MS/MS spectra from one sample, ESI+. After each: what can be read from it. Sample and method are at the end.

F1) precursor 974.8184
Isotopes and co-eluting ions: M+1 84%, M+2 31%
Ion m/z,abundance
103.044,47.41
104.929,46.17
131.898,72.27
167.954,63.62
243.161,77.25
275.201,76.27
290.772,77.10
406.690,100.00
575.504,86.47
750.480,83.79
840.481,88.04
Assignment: Assigned ions: 575.504 C37H67O4+, 275.201 C18H27O2+. Tentative composition C63H108NO6+. Much of the strong signal is not assigned to this ion. Elutes at 703 s. Collision energy 35.

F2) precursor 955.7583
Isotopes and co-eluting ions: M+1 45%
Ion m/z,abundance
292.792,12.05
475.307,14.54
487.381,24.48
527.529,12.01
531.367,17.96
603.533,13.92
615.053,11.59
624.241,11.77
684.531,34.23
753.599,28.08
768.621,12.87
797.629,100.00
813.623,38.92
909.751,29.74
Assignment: Neutral losses: CH2O2 to 909.751. No confident formula. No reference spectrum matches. Elutes at 705 s. Collision energy 35.

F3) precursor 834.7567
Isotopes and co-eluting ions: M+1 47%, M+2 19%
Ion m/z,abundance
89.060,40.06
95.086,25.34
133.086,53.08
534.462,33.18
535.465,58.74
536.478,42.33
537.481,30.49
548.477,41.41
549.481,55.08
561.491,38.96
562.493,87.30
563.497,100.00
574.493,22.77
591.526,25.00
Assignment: Tentative composition C52H100NO6+. Elutes at 701 s. Collision energy 35.

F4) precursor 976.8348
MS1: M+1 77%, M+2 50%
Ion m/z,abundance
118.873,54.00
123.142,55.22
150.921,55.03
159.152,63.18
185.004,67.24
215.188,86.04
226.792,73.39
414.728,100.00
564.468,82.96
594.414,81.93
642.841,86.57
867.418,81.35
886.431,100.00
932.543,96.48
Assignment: Tentative composition C63H110NO6+. Much of the strong signal is not assigned to this ion. Elutes at 711 s. Collision energy 35.

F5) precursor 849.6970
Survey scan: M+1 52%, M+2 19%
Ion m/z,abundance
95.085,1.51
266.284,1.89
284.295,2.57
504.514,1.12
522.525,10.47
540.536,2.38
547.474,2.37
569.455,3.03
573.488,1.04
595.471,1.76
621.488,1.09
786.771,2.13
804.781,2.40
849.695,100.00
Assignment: Peaks explained: 621.488 C39H66NaO4+, 547.474 C35H63O4+, 95.085 C7H11+. Tentative composition C53H94NaO6+. Elutes at 695 s. Collision energy 35.

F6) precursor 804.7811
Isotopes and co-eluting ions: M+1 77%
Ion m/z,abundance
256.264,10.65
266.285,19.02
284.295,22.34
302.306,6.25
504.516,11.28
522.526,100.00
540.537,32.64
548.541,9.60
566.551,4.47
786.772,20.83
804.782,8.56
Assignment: Assigned ions: 786.772 C52H100NO3+, 540.537 C34H70NO3+, 522.526 C34H68NO2+, 504.516 C34H66NO+, 284.295 C18H38NO+, 266.285 C18H36N+. Ion C52H102NO4+, likely [M+H]+ of C52H101NO4; structure open. Class: Sphingolipids. Elutes at 697 s. Collision energy 35.

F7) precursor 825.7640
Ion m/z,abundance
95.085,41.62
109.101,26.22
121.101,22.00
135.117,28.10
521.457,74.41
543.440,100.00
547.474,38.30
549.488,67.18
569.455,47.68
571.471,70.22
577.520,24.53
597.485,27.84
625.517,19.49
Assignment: Small ions: 135.117 C10H15+, 121.101 C9H13+, 109.101 C8H13+, 95.085 C7H11+. No confident formula. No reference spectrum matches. The spectrum may be mixed. Elutes at 717 s. Collision energy 35.

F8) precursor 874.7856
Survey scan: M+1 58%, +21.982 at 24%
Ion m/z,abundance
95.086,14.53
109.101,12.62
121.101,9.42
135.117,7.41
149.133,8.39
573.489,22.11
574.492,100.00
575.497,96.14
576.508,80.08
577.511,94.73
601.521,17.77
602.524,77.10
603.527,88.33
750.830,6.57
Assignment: Main product ions: 601.521 C39H69O4+, 573.489 C37H65O4+, 109.101 C8H13+, 95.086 C7H11+. Composition C55H104NO6+; not identified further. Elutes at 716 s. Collision energy 35.

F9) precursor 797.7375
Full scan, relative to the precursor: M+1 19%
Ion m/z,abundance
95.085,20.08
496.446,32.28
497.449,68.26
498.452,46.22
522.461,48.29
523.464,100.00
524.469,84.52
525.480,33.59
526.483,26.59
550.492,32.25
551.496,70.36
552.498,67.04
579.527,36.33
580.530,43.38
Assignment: Small ions: 95.085 C7H11+. No confident formula. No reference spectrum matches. Elutes at 716 s. Collision energy 35.

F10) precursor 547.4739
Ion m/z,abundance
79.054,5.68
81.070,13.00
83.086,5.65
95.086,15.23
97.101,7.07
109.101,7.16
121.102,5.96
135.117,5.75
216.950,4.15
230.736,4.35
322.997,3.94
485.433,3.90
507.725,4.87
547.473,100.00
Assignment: Tentative composition C35H63O4+. Elutes at 719 s. Collision energy 35.

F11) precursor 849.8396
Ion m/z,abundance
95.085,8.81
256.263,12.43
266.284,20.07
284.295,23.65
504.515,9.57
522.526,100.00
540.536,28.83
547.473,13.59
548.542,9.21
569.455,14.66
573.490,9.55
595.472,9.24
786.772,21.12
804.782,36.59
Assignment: Neutral losses: C2H7N to 804.782. Small ions: 95.085 C7H11+. No confident formula. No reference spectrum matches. The spectrum may be mixed. Elutes at 696 s. Collision energy 35.

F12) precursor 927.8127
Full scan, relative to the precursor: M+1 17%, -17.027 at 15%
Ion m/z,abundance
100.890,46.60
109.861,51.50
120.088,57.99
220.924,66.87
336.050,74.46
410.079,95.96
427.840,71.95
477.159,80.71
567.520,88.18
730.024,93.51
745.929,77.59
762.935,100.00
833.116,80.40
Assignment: Tentative composition C58H107N2O6+. Another ion of the same compound would help confirm this. Elutes at 700 s. Collision energy 35.

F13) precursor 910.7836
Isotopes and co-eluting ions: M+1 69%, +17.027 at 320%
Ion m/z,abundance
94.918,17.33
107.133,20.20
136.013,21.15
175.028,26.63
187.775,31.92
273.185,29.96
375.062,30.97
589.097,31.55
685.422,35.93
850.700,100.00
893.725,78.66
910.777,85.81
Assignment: Tentative composition C58H104NO6+. This scan alone may not settle the call. Elutes at 697 s. Collision energy 35.

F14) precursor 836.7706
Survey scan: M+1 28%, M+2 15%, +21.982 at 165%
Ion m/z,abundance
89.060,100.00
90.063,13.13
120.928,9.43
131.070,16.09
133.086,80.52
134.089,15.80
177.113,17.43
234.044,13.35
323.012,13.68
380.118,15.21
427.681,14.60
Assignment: Small ions: 89.060 C4H9O2+. Often a marker: 89.060 (polyethylene glycol unit); isomers are possible. No confident formula. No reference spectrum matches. Elutes at 716 s. Collision energy 35.

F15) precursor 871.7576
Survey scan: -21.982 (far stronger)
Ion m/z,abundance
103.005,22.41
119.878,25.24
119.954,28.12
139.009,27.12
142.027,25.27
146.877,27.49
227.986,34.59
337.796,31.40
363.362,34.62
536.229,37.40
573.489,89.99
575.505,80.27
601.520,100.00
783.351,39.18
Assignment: Tentative composition C59H99O4+. Elutes at 719 s. Collision energy 35.

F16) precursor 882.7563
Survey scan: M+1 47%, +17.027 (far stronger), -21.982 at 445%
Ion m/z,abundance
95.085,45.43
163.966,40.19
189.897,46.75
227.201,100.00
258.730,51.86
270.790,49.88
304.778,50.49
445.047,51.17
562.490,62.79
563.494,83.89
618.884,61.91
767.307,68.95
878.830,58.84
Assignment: Tentative composition C56H100NO6+. Elutes at 701 s. Collision energy 35.

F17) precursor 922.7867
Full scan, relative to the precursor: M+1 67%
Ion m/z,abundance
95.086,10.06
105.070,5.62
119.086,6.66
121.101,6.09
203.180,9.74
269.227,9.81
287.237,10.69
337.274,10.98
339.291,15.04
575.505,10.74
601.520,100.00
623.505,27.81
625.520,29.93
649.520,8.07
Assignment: Tentative composition C57H105NNaO6+. Another ion of the same compound would help confirm this. Elutes at 715 s. Collision energy 35.

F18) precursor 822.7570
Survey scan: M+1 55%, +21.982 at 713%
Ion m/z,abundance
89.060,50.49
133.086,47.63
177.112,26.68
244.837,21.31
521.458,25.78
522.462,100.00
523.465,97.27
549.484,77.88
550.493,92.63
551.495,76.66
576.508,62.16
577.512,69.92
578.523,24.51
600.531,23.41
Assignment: Composition C51H100NO6+; not identified further. Elutes at 711 s. Collision energy 35.

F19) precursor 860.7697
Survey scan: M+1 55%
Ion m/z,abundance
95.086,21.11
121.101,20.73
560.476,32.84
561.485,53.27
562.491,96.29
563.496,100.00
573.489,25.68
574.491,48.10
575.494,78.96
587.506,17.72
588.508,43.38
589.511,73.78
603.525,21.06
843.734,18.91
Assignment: Main product ions: 573.489 C37H65O4+, 95.086 C7H11+. Tentative composition C54H102NO6+. Elutes at 705 s. Collision energy 35.

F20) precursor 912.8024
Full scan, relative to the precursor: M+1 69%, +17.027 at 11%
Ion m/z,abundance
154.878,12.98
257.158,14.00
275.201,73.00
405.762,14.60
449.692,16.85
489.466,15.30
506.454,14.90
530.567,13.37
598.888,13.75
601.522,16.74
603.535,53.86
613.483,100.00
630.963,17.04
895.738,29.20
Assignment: Peaks explained: 613.483 C39H65O5+, 603.535 C39H71O4+, 275.201 C18H27O2+. Tentative composition C58H106NO6+. Elutes at 707 s. Collision energy 35.

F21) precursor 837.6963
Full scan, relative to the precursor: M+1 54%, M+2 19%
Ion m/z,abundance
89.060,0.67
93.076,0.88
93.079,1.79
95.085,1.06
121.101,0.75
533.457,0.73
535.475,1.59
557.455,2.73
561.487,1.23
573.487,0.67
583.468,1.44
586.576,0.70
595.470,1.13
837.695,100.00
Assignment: Peaks explained: 595.470 C37H64NaO4+, 583.468 C36H64NaO4+, 121.101 C9H13+, 95.085 C7H11+. Ion C52H94NaO6+, likely [M+Na]+ of C52H94O6; structure open. Class: Glycerolipids. Elutes at 706 s. Collision energy 35.

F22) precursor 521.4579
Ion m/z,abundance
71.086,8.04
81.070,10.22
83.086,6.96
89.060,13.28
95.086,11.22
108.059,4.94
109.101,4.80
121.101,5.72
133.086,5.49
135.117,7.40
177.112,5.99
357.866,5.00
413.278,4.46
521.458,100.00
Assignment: Ion C33H61O4+, likely [M+H-H2O]+ of C33H62O5; structure open. This scan alone may not settle the call. Elutes at 717 s. Collision energy 35.

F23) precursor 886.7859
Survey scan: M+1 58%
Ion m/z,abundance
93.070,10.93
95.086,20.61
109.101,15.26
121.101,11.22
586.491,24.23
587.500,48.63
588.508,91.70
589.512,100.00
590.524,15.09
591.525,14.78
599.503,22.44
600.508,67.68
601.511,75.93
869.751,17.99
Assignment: Peaks explained: 599.503 C39H67O4+, 95.086 C7H11+. Composition C56H104NO6+; not identified further. Elutes at 711 s. Collision energy 35.

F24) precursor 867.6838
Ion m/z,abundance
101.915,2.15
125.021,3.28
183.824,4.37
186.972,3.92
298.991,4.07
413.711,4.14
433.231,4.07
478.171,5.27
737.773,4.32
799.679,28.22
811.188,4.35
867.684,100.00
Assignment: Composition C53H96KO6+; not identified further. Another ion of the same compound would help confirm this. Elutes at 718 s. Collision energy 35.

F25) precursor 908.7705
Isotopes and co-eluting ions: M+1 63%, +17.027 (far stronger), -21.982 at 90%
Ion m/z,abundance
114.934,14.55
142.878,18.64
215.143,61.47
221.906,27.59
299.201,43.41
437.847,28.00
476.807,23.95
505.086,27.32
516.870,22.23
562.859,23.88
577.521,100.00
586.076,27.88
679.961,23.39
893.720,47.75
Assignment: Main product ions: 577.521 C37H69O4+, 299.201 C20H27O2+, 215.143 C15H19O+. Tentative composition C58H102NO6+. Much of the strong signal is not assigned to this ion. Elutes at 701 s. Collision energy 35.

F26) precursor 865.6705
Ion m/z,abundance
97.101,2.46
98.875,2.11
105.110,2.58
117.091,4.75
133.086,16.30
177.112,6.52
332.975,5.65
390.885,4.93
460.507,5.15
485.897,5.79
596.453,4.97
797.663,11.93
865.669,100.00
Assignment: Small ions: 117.091 C6H13O2+, 97.101 C7H13+. No confident formula. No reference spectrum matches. Elutes at 695 s. Collision energy 35.

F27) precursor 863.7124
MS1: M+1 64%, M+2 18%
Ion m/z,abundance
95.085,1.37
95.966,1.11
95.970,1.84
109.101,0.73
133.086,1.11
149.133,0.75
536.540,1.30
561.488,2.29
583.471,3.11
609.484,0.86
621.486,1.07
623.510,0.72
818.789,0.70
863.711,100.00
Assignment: Tentative composition C54H96NaO6+. Elutes at 707 s. Collision energy 35.

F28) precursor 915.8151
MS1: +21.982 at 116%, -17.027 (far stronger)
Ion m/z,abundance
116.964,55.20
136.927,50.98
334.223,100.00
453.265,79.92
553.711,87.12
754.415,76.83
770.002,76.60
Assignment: Tentative composition C57H107N2O6+. Another ion of the same compound would help confirm this. Elutes at 712 s. Collision energy 35.

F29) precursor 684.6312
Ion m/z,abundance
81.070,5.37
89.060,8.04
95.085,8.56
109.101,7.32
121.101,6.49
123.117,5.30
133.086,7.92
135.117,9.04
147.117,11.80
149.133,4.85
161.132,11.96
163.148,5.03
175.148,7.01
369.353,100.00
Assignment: Fragment formulas: 369.353 C27H45+, 161.132 C12H17+, 147.117 C11H15+. Probably CE 18:1;O, C45H78O3, as [M+NH4]+. Elutes at 697 s. Collision energy 35.

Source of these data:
Organism or sample type: Homo sapiens
MS platform: Obitrap ID-X Tribrid
Study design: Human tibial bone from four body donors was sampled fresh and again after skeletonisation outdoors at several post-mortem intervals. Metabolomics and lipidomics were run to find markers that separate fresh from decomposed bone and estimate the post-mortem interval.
Sample: method: reversed-phase C18, positive ESI, lipidomics; time: 2-10 days (fresh, pre-placement); clinical group: deceased body donor; decomposition stage: Fresh; material: tibial bone
Data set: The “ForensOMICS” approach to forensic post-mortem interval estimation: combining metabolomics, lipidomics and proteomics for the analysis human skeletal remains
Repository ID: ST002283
